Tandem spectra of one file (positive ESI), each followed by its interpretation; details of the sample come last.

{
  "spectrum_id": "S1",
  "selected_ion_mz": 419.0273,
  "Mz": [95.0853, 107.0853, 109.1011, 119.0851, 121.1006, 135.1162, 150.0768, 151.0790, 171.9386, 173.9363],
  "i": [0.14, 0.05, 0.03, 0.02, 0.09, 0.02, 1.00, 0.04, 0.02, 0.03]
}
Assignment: Low-mass fragments fit 121.1006 C9H13+, 95.0853 C7H11+. Formula: undetermined. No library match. RT = 9.3 min

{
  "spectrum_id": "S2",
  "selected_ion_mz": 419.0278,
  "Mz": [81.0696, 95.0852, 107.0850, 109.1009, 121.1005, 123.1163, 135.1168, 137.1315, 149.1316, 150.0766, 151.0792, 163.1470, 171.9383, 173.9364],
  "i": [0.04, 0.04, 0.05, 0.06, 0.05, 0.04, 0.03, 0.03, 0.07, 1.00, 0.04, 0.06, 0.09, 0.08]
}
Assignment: Low-mass fragments fit 149.1316 C11H17+, 109.1009 C8H13+, 107.0850 C8H11+. Formula: undetermined. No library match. RT = 9.8 min

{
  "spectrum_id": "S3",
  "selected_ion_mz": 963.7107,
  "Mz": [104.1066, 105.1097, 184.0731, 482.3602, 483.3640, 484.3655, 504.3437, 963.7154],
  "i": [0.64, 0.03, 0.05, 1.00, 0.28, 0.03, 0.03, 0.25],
  "annotation": ["C5H14NO+", "", "C5H15NO4P+", "", "", "", "", "C48H105N2O12P2+ precursor"]
}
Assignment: Tentative composition C48H105N2O12P2+. Class: Glycerophospholipids. (p = 0.89). RT = 10.2 min

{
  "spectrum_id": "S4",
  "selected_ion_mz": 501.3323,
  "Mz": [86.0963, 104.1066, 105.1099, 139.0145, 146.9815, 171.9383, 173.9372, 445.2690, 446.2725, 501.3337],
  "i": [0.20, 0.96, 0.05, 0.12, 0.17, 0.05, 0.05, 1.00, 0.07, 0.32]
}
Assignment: Precursor loses C4H8 to 445.2690. Low-mass fragments fit 104.1066 C5H14NO+, 86.0963 C5H12N+. Formula: undetermined. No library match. RT = 10.3 min

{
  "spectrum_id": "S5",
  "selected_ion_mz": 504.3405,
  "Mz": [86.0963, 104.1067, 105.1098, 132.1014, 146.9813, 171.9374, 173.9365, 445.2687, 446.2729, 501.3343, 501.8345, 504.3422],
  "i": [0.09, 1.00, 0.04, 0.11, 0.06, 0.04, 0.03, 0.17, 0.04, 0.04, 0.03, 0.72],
  "annotation": ["C5H12N+", "C5H14NO+", "", "C6H14NO2+", "C2H5NaO4P+", "", "", "C21H43NaO6P+ (C3H9N lost)", "", "", "", "C24H52NNaO6P+ precursor"]
}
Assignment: A weak lead: LPC O-16:0, C24H52NO6P, [M+Na]+. (p = 0.57). RT = 10.3 min

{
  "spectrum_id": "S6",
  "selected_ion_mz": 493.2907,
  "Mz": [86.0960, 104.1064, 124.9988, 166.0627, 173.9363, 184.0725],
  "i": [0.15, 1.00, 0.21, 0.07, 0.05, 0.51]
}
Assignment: Low-mass fragments fit 104.1064 C5H14NO+, 86.0960 C5H12N+. Formula: undetermined. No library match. RT = 10.9 min

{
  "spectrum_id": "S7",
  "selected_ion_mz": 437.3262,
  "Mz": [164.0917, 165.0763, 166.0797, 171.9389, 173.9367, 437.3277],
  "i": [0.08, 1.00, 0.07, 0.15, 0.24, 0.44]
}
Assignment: Candidate ion formulas, none certain: C27H41N4O+ (score 0.10, explains 41%). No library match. RT = 11.1 min

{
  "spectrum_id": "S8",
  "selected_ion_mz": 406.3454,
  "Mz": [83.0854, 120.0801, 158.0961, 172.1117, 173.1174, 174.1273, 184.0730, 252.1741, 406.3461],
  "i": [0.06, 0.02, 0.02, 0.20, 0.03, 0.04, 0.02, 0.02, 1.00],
  "annotation": ["C6H11+", "C8H10N+", "C11H12N+", "C12H14N+", "", "C12H16N+", "", "C18H22N+", "C29H44N+ precursor"]
}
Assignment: Tentative composition C29H44N+. (p = 0.59). RT = 14.4 min

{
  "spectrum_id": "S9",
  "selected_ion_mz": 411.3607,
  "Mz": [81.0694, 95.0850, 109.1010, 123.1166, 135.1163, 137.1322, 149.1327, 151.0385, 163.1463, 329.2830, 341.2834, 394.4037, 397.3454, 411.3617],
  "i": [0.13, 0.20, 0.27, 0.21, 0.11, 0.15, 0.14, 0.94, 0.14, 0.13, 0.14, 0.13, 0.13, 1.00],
  "annotation": ["C6H9+", "C7H11+", "C8H13+", "C9H15+", "C10H15+", "C10H17+", "C11H17+", "", "", "C23H37O+ (C6H10 lost)", "C24H37O+ (C5H10 lost)", "", "C28H45O+ (CH2 lost)", "C29H47O+ precursor"]
}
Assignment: Composition C29H47O+; not identified further. Class: Steroids and steroid derivatives. This scan alone may not settle the call. (p = 0.94). RT = 14.6 min

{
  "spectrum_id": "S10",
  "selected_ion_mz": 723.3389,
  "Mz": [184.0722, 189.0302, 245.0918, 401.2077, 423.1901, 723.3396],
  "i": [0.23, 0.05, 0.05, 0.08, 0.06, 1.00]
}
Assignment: Candidate ion formulas, none certain: C44H48N2NaO6+ (score 0.09, explains 100%). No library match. RT = 14.7 min

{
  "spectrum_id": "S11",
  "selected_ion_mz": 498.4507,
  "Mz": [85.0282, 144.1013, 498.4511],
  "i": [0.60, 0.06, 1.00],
  "annotation": ["C4H5O2+", "C7H14NO2+", "C30H60NO4+ precursor"]
}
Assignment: Composition C30H60NO4+; not identified further. Class: Fatty Acyls. (p = 0.99). RT = 15.7 min

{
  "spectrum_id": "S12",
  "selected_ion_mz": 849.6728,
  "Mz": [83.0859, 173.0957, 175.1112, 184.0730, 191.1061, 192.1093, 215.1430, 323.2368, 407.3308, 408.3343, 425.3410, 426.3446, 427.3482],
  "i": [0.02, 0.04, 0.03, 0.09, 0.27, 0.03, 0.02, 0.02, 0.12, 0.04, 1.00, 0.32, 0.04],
  "annotation": ["", "", "", "", "C12H15O2+", "", "", "", "C29H43O+", "", "C29H45O2+", "", ""]
}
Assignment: Tentative composition C58H89O4+. Class: Steroids and steroid derivatives. (p = 0.75). RT = 15.9 min

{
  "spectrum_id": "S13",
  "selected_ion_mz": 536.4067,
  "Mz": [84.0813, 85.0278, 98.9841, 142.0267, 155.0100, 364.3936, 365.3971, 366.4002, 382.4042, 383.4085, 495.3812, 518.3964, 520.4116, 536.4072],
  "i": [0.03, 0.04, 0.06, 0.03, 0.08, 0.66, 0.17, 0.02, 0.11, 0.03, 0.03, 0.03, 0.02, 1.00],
  "annotation": ["C5H10N+", "C4H5O2+", "H4O4P+", "C2H9NO4P+", "C3H8O5P+", "C25H50N+", "", "", "C25H52NO+", "", "C26H56O6P+ (C2H3N lost)", "", "", "C28H59NO6P+ precursor"]
}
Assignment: A weak lead: LPE O-23:1, C28H58NO6P, [M+H]+. (p = 0.74). RT = 16.0 min

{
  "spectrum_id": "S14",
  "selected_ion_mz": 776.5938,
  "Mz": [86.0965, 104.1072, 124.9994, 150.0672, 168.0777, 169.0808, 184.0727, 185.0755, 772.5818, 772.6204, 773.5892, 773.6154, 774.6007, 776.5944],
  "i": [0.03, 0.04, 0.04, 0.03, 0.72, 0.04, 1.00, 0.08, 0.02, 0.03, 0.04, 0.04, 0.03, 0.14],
  "annotation": ["", "", "", "", "C5H15NO3P+", "", "C5H15NO4P+", "", "", "", "", "", "", "C46H83NO6P+ precursor"]
}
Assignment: Tentative composition C46H83NO6P+. This ion alone may not settle the call. (p = 0.64). RT = 17.0 min

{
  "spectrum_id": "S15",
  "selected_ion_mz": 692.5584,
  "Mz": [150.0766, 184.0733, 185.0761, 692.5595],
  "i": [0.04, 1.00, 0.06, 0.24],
  "annotation": ["C5H12NO4+", "C5H15NO4P+", "", "C38H79NO7P+ precursor"]
}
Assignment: Likely the lipid LPC 30:0 (C38H78NO7P, [M+H]+). (p = 0.82). RT = 17.4 min

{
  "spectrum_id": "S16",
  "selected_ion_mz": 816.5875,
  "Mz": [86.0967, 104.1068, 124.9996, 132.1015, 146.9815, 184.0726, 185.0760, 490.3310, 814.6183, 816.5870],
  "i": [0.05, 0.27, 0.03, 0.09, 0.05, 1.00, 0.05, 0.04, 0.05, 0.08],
  "annotation": ["C5H12N+", "C5H14NO+", "", "C6H14NO2+", "C2H5NaO4P+", "", "", "", "", "C46H84NNaO7P+ precursor"]
}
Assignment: Tentative composition C46H84NNaO7P+. Class: Glycerophospholipids. (p = 0.57). RT = 17.9 min

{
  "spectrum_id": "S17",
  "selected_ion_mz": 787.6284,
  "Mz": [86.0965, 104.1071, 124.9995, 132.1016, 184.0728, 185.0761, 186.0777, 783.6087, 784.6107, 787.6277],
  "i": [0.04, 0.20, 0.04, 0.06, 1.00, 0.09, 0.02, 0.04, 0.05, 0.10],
  "annotation": ["", "C5H14NO+", "", "C6H14NO2+", "C5H15NO4P+", "", "", "", "", "C44H88N2O7P+ precursor"]
}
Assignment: Tentative composition C44H88N2O7P+. (p = 0.58). RT = 18.0 min

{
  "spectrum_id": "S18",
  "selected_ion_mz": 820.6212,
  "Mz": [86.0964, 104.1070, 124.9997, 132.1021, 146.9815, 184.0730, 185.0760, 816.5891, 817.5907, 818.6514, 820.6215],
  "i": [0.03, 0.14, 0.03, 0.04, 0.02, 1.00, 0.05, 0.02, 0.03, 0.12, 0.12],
  "annotation": ["", "C5H14NO+", "", "", "", "C5H15NO4P+", "", "", "", "", "C48H87NO7P+ precursor"]
}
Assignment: Ion C48H87NO7P+, likely [M+H]+ of C48H86NO7P; structure open. Class: Glycerophospholipids. (p = 0.83). RT = 18.0 min

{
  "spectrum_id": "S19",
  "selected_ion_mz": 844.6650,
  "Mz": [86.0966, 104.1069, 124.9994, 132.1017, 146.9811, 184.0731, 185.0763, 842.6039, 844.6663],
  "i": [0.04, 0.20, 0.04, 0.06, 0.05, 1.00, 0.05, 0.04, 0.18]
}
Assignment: Low-mass fragments fit 132.1017 C6H14NO2+, 104.1069 C5H14NO+. Formula: undetermined. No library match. RT = 18.0 min

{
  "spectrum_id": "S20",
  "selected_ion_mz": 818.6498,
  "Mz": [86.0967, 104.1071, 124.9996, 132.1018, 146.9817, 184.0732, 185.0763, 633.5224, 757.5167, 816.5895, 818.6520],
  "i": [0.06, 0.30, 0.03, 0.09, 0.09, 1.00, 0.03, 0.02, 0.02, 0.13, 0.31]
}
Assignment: Low-mass fragments fit 132.1018 C6H14NO2+, 104.1071 C5H14NO+, 86.0967 C5H12N+. Formula: undetermined. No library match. RT = 18.1 min

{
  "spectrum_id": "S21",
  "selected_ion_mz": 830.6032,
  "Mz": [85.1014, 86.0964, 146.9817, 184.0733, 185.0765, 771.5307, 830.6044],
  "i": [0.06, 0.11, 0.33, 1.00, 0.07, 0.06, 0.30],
  "annotation": ["C6H13+", "C5H12N+", "C2H5NaO4P+", "", "", "C44H77NaO7P+ (C3H9N lost)", "C47H86NNaO7P+ precursor"]
}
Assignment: Tentative composition C47H86NNaO7P+. This ion alone may not settle the call. (p = 0.53). RT = 21.7 min

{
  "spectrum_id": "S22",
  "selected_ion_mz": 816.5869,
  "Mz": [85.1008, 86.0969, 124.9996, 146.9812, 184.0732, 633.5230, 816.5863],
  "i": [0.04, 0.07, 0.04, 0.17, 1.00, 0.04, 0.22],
  "annotation": ["", "C5H12N+", "", "C2H5NaO4P+", "", "", "C46H84NNaO7P+ precursor"]
}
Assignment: Tentative composition C46H84NNaO7P+. Class: Glycerophospholipids. (p = 0.57). RT = 21.7 min

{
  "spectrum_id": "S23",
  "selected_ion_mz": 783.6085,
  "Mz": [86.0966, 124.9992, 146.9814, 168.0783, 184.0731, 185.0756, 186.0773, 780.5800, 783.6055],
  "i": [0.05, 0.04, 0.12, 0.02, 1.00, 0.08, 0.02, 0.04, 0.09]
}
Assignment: Tentative composition C45H85NO7P+. The selected precursor is its M+1 isotope peak. (p = 0.72). RT = 21.8 min

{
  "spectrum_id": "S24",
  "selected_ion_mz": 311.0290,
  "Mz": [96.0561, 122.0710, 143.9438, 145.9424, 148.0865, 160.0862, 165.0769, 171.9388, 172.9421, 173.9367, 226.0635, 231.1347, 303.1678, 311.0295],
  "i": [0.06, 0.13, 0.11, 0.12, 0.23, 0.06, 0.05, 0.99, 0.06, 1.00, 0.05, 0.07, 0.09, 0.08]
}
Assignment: Formula: undetermined. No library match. RT = 21.9 min

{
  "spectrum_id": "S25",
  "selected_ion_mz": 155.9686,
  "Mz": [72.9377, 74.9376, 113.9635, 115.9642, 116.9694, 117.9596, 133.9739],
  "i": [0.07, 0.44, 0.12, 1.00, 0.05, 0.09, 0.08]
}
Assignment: Likely inorganic or metal-containing ion. (p = 0.65). RT = 22.0 min

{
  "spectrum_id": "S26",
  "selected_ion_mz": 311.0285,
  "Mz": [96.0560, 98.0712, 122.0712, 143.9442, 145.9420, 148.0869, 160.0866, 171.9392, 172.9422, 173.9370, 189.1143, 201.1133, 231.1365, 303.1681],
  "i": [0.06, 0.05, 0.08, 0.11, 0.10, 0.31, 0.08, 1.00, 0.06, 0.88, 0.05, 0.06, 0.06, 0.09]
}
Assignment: Low-mass fragments fit 98.0712 C4H8N3+. Formula: undetermined. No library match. RT = 24.0 min

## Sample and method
Organism: Agelas (sponge)
Preparation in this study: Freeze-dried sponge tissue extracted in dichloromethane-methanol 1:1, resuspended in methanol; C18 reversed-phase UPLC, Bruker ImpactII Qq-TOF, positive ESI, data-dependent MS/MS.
Run details: method: C18 reversed phase, positive ESI, Bruker ImpactII Qq-TOF; setting: Solomon Islands; material: frozen sponge tissue; extract: dichloromethane-methanol (1:1)
Study: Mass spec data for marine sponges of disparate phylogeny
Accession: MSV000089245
